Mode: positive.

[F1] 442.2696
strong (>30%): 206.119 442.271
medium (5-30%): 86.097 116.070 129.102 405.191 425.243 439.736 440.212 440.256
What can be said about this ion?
Ion formula C25H36N3O4+; adduct and structure open. A better scan would help confirm this. Retention time: 2.3 min.

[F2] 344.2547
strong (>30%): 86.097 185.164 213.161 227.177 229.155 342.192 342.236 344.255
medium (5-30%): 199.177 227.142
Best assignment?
Ion formula C17H34N3O4+; adduct and structure open. A better scan would help confirm this. Retention time: 2.3 min.

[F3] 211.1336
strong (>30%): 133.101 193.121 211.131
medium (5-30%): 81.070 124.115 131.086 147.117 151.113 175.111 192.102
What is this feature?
Losses from the precursor: C2H4O2 to 151.113, CH2O2 + H2O to 147.117. Low-mass fragments fit 147.117 C11H15+, 133.101 C10H13+, 81.070 C6H9+. Retention time: 2.3 min.

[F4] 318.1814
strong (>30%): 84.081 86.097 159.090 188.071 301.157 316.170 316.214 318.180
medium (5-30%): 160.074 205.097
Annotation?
Tentative composition C17H24N3O3+. Retention time: 2.3 min.

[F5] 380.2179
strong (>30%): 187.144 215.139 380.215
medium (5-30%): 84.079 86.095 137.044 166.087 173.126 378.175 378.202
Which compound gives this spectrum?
C19H30N3O5+; most likely C19H29N3O5 as [M+H]+. No structure assigned. Retention time: 2.4 min.
Structure candidates for C19H29N3O5 [M+H]+, most likely first: 0.19 Thr-Ile-Phe, CCC(C)C(NC(=O)C(N)C(C)O)C(=O)NC(Cc1ccccc1)C(=O)O; 0.12 Thr-Leu-Phe, CC(C)CC(NC(=O)C(N)C(C)O)C(=O)NC(Cc1ccccc1)C(=O)O; 0.05 Ile-Thr-Phe, CCC(C)C(N)C(=O)NC(C(=O)NC(Cc1ccccc1)C(=O)O)C(C)O; 0.64 something else
Assigned peaks: 380.215 C19H30N3O5+ (precursor); 215.139 C10H19N2O3+ loss of C9H11NO2; 187.144 C9H19N2O2+ loss of C10H11NO3; 166.087 C9H12NO2+; 86.095 C5H12N+

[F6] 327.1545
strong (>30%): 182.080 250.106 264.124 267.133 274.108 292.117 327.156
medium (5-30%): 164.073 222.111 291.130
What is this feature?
Losses from the precursor: H2O + NH3 to 292.117, C2H4O2 to 267.133. Retention time: 2.3 min.

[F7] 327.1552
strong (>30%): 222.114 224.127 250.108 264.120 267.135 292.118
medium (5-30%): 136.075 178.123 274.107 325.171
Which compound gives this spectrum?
Tentative composition C15H23N2O6+. Retention time: 2.3 min.
Assigned peaks: 292.118 C15H18NO5+ loss of H2O + NH3; 274.107 C15H16NO4+ loss of 2 H2O + NH3; 267.135 C13H19N2O4+ loss of C2H4O2; 250.108 C13H16NO4+ loss of C2H7NO2; 224.127 C12H18NO3+ loss of C3H5NO3; 178.123 C11H16NO+ loss of C4H7NO5; 136.075 C8H10NO+ loss of C7H13NO5

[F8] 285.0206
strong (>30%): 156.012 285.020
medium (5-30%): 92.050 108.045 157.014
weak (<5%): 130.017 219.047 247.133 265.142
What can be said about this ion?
[M+H]+ of C10H9ClN4O2S; best candidate, uncertain: Sulfachloropyridazine, Nc1ccc(S(=O)(=O)Nc2ccc(Cl)nn2)cc1. Retention time: 2.4 min.
Structure candidates for C10H9ClN4O2S [M+H]+, most likely first: 0.60 Sulfachloropyridazine, Nc1ccc(S(=O)(=O)Nc2ccc(Cl)nn2)cc1; 0.04 Sulfaclozine, Nc1ccc(S(=O)(=O)Nc2cncc(Cl)n2)cc1; 0.36 something else
Assigned peaks: 285.020 C10H10ClN4O2S+ (precursor); 156.012 C6H6NO2S+ loss of C4H4ClN3; 108.045 C6H6NO+ loss of C4H4ClN3OS; 92.050 C6H6N+ loss of C4H4ClN3O2S

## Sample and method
Source: Mus musculus
Instrument: Bruker impact HD (Q-TOF)
Time: embryonic day 17.5
Material: cecum
Project: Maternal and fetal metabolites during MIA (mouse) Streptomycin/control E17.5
